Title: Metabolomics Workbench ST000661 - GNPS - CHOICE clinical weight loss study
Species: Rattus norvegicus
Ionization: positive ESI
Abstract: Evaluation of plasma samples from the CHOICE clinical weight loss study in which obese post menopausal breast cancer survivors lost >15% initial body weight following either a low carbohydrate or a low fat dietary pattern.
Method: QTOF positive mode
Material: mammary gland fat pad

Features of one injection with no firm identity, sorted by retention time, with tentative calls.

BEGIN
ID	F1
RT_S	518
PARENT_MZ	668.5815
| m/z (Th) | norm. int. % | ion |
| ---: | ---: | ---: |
| 264.2689 | 9 | C18H34N+ |
| 265.2517 | 5 | C18H33O+ |
| 282.2799 | 12 | C18H36NO+ |
| 300.2894 | 10 | C18H38NO2+ |
| 318.3002 | 5 | C18H40NO3+ |
| 368.3908 | 6 | C24H50NO+ |
| 369.2996 | 66 | C22H41O4+ |
| 381.2997 | 15 | C23H41O4+ |
| 383.3149 | 25 | C23H43O4+ |
| 395.3151 | 53 | C24H43O4+ |
| 397.3323 | 6 | C24H45O4+ |
| 409.3312 | 69 | C25H45O4+ |
| 563.5015 | 95 | C36H67O4+ |
| 577.5176 | 19 | C37H69O4+ |
| 591.5325 | 8 | C38H71O4+ |
| 632.6325 | 12 |  |
| 650.6419 | 100 |  |
| 668.5800 | 33 | precursor |
END
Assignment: The ion is C40H78NO6+. Likely class: Glycerolipids.

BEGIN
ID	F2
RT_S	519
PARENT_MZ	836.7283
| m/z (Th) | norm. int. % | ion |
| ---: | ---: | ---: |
| 184.0732 | 14 | C9H12O4+• |
| 519.4383 | 34 | C33H59O4+ |
| 521.4545 | 40 | C33H61O4+ |
| 537.4504 | 20 | C33H61O5+ |
| 539.4644 | 12 | C33H63O5+ |
| 547.4708 | 65 | C35H63O4+ |
| 549.4804 | 16 |  |
| 562.4547 | 13 |  |
| 563.4609 | 32 |  |
| 573.4880 | 31 |  |
| 575.4998 | 27 |  |
| 576.5040 | 14 |  |
| 577.5056 | 19 | C33H69O7+ |
| 591.4909 | 11 |  |
| 601.5196 | 27 |  |
| 603.5302 | 17 |  |
| 801.6957 | 100 | C51H93O6+ |
| 819.7130 | 39 | C51H95O7+ |
END
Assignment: Ion formula probably C51H98NO7+.

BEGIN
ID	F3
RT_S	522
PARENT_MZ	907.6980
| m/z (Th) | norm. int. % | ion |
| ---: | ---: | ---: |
| 277.2165 | 2 | C18H29O2+ |
| 491.3725 | 3 |  |
| 492.3751 | 4 |  |
| 575.5027 | 2 |  |
| 577.5154 | 5 | C35H70NaO4+ |
| 578.5212 | 8 |  |
| 589.4807 | 4 |  |
| 590.4838 | 9 |  |
| 615.4969 | 6 |  |
| 616.5018 | 12 |  |
| 627.4606 | 4 |  |
| 747.6136 | 3 |  |
| 748.6172 | 12 |  |
| 819.6124 | 2 | C50H84NaO7+ |
| 854.7261 | 4 |  |
| 872.7428 | 16 |  |
| 889.6899 | 3 | C55H94NaO7+ |
| 907.7014 | 100 | precursor |
END
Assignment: The ion is C55H96NaO8+. Likely class: Glycerolipids. This ion alone may not settle the call.

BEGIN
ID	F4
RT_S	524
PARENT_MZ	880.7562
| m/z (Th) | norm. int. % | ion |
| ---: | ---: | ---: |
| 277.2169 | 3 | C18H29O2+ |
| 467.3738 | 2 | C28H51O5+ |
| 507.4037 | 1 | C31H55O5+ |
| 549.4801 | 2 |  |
| 551.5027 | 19 | C35H67O4+ |
| 561.4819 | 1 |  |
| 589.4821 | 30 |  |
| 598.4866 | 1 |  |
| 599.4944 | 1 |  |
| 600.5001 | 2 |  |
| 617.5075 | 2 |  |
| 721.5966 | 13 | C44H81O7+ |
| 739.6553 | 7 |  |
| 827.7122 | 3 | C53H95O6+ |
| 829.7194 | 2 |  |
| 845.7190 | 15 | C53H97O7+ |
| 862.7334 | 2 |  |
| 880.7458 | 100 |  |
END
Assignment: The ion is C53H102NO8+.

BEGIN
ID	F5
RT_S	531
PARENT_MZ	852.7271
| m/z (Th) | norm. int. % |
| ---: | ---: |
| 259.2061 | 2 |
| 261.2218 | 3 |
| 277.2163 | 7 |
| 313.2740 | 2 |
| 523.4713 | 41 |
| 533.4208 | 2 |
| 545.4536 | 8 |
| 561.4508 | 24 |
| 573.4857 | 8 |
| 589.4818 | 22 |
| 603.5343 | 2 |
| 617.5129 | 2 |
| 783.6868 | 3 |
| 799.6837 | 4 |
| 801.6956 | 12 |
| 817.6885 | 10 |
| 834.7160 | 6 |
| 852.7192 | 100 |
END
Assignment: Precursor loses H2O to 834.7160, H2O + NH3 to 817.6885.

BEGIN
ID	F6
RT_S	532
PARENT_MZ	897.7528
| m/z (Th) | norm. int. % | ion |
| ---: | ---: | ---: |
| 277.2153 | 4 |  |
| 549.4855 | 3 |  |
| 551.5017 | 1 |  |
| 552.5051 | 1 |  |
| 597.4854 | 1 |  |
| 599.5010 | 2 |  |
| 601.5187 | 1 |  |
| 603.5318 | 17 |  |
| 605.4766 | 1 |  |
| 613.4796 | 11 | C37H66NaO5+ |
| 615.4966 | 30 |  |
| 617.5096 | 8 | C37H70NaO5+ |
| 641.5087 | 1 |  |
| 773.6300 | 3 |  |
| 783.6447 | 4 | C48H88NaO6+ |
| 797.6655 | 1 |  |
| 879.7374 | 14 | C55H100NaO6+ |
| 897.7498 | 100 | precursor |
END
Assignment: Ion formula probably C55H102NaO7+.

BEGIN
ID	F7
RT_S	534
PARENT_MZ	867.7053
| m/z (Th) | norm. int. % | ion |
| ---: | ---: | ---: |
| 179.1436 | 2 |  |
| 277.2172 | 19 | C18H29O2+ |
| 351.2536 | 2 |  |
| 537.4847 | 2 |  |
| 538.4933 | 3 |  |
| 573.4868 | 35 | C37H65O4+ |
| 575.4998 | 3 |  |
| 576.4717 | 2 |  |
| 585.4499 | 2 | C37H61O5+ |
| 587.4669 | 38 | C37H63O5+ |
| 589.4819 | 4 | C37H65O5+ |
| 590.4897 | 2 |  |
| 611.4649 | 6 | C39H63O5+ |
| 613.4819 | 53 | C39H65O5+ |
| 615.4942 | 1 |  |
| 816.7140 | 1 |  |
| 849.7085 | 3 |  |
| 867.7078 | 100 | precursor |
END
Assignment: Ion formula probably C55H95O7+.

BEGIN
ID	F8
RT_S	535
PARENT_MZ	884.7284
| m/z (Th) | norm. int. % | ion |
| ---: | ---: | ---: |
| 277.2163 | 20 | C18H29O2+ |
| 563.4667 | 3 |  |
| 573.4867 | 40 | C37H65O4+ |
| 575.5038 | 3 |  |
| 576.5028 | 3 |  |
| 585.4532 | 8 | C37H61O5+ |
| 587.4669 | 58 | C37H63O5+ |
| 589.4827 | 5 | C37H65O5+ |
| 599.5040 | 9 | C39H67O4+ |
| 601.5182 | 9 | C39H69O4+ |
| 611.4666 | 7 | C39H63O5+ |
| 613.4822 | 65 | C39H65O5+ |
| 627.4648 | 4 |  |
| 628.4656 | 7 |  |
| 744.5842 | 3 |  |
| 849.6943 | 4 |  |
| 866.6903 | 10 |  |
| 867.7051 | 100 | C55H95O7+ |
END
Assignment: Ion C55H98NO7+, likely [M+NH4]+ of C55H94O7; structure open. Likely class: Glycerolipids.

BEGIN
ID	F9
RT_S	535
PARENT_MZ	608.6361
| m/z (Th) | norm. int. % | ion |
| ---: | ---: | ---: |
| 240.2697 | 6 | C16H34N+ |
| 268.2996 | 30 | C18H38N+ |
| 277.2151 | 4 |  |
| 278.2187 | 3 |  |
| 286.3123 | 4 | C18H40NO+ |
| 293.2106 | 1 |  |
| 294.2174 | 5 |  |
| 295.2158 | 5 |  |
| 296.2188 | 3 |  |
| 313.2737 | 2 |  |
| 340.3552 | 10 |  |
| 368.3897 | 2 | C24H50NO+ |
| 508.4094 | 2 |  |
| 573.4861 | 2 |  |
| 590.4927 | 7 |  |
| 590.6235 | 27 | C40H80NO+ |
| 606.7181 | 2 |  |
| 608.6326 | 100 | precursor |
END
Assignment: Ion C40H82NO2+, likely [M+H]+ of C40H81NO2; structure open. Likely class: Fatty Acyls. This scan alone may not settle the call.
Ranked candidates for C40H81NO2 [M+H]+: N-[(2S,3R)-3-hydroxyoctadecan-2-yl]docosanamide, CCCCCCCCCCCCCCCCCCCCCC(=O)NC(C)C(O)CCCCCCCCCCCCCCC (30%); CCCCCCCCCCCCCCCCCCCCCC(=O)NC(CO)CCCCCCCCCCCCCCCC (in silico) (4%); something else (66%)

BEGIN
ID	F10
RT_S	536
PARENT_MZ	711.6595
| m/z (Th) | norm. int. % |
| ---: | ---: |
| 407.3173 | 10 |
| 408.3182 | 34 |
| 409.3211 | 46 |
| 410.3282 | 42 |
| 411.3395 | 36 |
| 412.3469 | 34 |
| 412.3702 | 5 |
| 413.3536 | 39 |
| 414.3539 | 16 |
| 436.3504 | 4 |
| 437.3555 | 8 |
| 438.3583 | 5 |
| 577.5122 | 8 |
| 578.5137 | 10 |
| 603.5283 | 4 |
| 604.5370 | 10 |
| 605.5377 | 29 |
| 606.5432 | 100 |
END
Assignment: Ion formula probably C43H87N2O5+. Much of the strong signal is not assigned to this ion.

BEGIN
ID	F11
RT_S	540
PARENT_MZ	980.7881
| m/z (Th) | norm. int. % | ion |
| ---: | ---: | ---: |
| 599.5027 | 11 | C39H67O4+ |
| 601.5203 | 8 | C39H69O4+ |
| 613.4847 | 2 | C39H65O5+ |
| 615.4955 | 5 | C39H67O5+ |
| 631.4938 | 3 | C39H67O6+ |
| 649.5230 | 4 | C43H69O4+ |
| 651.5328 | 3 | C43H71O4+ |
| 653.5494 | 3 | C43H73O4+ |
| 663.4980 | 4 | C43H67O5+ |
| 665.5151 | 6 | C43H69O5+ |
| 681.5082 | 4 | C43H69O6+ |
| 845.6606 | 2 |  |
| 927.7394 | 6 | C61H99O6+ |
| 929.7567 | 14 |  |
| 945.7543 | 15 | C61H101O7+ |
| 962.7702 | 5 |  |
| 963.7621 | 2 | C61H103O8+ |
| 980.7876 | 100 | precursor |
END
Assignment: Ion formula probably C61H106NO8+.

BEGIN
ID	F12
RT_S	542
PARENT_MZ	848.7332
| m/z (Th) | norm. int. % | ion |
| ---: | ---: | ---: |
| 535.4709 | 10 | C34H63O4+ |
| 547.4682 | 9 |  |
| 549.4503 | 8 | C34H61O5+ |
| 549.4855 | 5 | C35H65O4+ |
| 551.4660 | 17 | C34H63O5+ |
| 561.4851 | 6 | C36H65O4+ |
| 575.4849 | 31 |  |
| 576.5109 | 5 | C37H68O4+• |
| 577.4827 | 4 | C36H65O5+ |
| 589.4812 | 16 | C37H65O5+ |
| 591.4949 | 4 |  |
| 603.4990 | 15 | C38H67O5+ |
| 617.5119 | 6 | C39H69O5+ |
| 631.5271 | 7 | C40H71O5+ |
| 663.6194 | 5 |  |
| 830.7228 | 6 | C52H96NO6+ |
| 831.7067 | 10 | C52H95O7+ |
| 848.7332 | 100 | precursor |
END
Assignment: Ion formula probably C52H98NO7+.

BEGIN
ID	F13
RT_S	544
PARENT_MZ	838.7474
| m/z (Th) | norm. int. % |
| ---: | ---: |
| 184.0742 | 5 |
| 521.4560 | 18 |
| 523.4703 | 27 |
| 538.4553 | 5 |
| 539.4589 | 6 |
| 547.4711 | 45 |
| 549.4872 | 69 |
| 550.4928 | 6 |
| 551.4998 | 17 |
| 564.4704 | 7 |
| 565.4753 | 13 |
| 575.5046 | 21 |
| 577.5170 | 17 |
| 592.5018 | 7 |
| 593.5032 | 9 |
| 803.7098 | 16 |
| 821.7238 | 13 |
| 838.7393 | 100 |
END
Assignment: Precursor loses NH3 to 821.7238, H2O + NH3 to 803.7098.

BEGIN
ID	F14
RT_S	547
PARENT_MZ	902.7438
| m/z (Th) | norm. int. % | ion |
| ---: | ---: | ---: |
| 275.2019 | 2 | C18H27O2+ |
| 293.2135 | 2 |  |
| 549.4866 | 4 | C35H65O4+ |
| 575.5039 | 16 | C37H67O4+ |
| 577.5191 | 3 | C37H69O4+ |
| 587.4655 | 3 | C37H63O5+ |
| 601.5139 | 3 |  |
| 603.4619 | 3 | C37H63O6+ |
| 603.5321 | 4 | C39H71O4+ |
| 605.4783 | 11 | C37H65O6+ |
| 611.4665 | 3 |  |
| 629.4769 | 14 | C39H65O6+ |
| 771.6157 | 3 | C48H83O7+ |
| 814.6029 | 2 |  |
| 849.7126 | 2 |  |
| 867.7172 | 21 |  |
| 885.7169 | 6 | C55H97O8+ |
| 902.7477 | 100 | precursor |
END
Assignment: The ion is C55H100NO8+. Likely class: Glycerolipids.

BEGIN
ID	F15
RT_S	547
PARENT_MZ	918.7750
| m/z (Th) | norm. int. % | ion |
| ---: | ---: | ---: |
| 277.2161 | 9 | C18H29O2+ |
| 293.2109 | 11 | C18H29O3+ |
| 587.5009 | 10 | C38H67O4+ |
| 589.5185 | 88 | C38H69O4+ |
| 591.5300 | 20 |  |
| 597.4851 | 15 |  |
| 601.4927 | 22 |  |
| 602.5221 | 8 |  |
| 603.4996 | 44 | C38H67O5+ |
| 613.4802 | 54 |  |
| 615.4988 | 15 | C39H67O5+ |
| 619.4905 | 30 | C38H67O6+ |
| 631.4908 | 35 | C39H67O6+ |
| 865.7290 | 24 | C56H97O6+ |
| 867.7403 | 79 |  |
| 883.7437 | 100 | C56H99O7+ |
| 900.7640 | 20 | C56H102NO7+ |
| 901.7576 | 11 |  |
END
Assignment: Ion formula probably C56H104NO8+.
